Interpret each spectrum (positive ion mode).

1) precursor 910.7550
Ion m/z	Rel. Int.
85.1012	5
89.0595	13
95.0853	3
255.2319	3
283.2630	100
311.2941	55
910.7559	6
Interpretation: Fragments with one fitting formula: 89.0595 C4H9O2+, 85.1012 C6H13+. Eluted at 9.6 min.

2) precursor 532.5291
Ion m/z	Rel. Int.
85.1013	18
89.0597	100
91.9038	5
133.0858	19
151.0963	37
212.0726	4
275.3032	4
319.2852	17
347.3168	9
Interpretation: Likely formula C32H66O4 ([M+NH4]+, ion C32H70NO4+). Class: Organooxygen compounds. Eluted at 9.6 min.
Possible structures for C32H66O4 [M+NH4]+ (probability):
2-[2-(2-hexacosoxyethoxy)ethoxy]ethanol, CCCCCCCCCCCCCCCCCCCCCCCCCCOCCOCCOCCO (51%)
1-[2-[2-(2-tridecoxyethoxy)ethoxy]ethoxy]tridecane, CCCCCCCCCCCCCOCCOCCOCCOCCCCCCCCCCCCC (6%)
something else (43%)
Peak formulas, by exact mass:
151.0963 = C6H15O4+
85.1013 = C6H13+

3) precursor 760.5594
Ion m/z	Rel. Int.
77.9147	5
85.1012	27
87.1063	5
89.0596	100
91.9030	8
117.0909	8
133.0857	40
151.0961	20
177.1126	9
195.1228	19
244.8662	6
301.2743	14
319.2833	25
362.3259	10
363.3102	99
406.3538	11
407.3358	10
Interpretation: Fragments with one fitting formula: 151.0961 C6H15O4+, 133.0857 C6H13O3+, 117.0909 C6H13O2+, 89.0596 C4H9O2+, 85.1012 C6H13+. Possible markers: 133.0857 (polyethylene glycol unit), 89.0596 (polyethylene glycol unit). Eluted at 9.7 min.

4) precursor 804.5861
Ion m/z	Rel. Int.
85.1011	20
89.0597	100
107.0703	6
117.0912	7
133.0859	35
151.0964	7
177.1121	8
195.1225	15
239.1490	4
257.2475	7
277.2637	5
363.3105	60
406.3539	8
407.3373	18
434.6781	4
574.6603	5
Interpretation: Fragments with one fitting formula: 151.0964 C6H15O4+, 133.0859 C6H13O3+, 117.0912 C6H13O2+, 107.0703 C4H11O3+, 89.0597 C4H9O2+, 85.1011 C6H13+. Possible markers: 133.0859 (polyethylene glycol unit), 89.0597 (polyethylene glycol unit). Eluted at 9.7 min.

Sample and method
Organism listed for the study: Homo sapiens
MS platform: Q Exactive
Preparation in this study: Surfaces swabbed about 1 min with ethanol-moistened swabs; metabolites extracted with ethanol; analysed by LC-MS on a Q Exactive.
Material: surface swab
Setting: house
Extract: ethanol
Data set: Homechem LCMS data
Keywords: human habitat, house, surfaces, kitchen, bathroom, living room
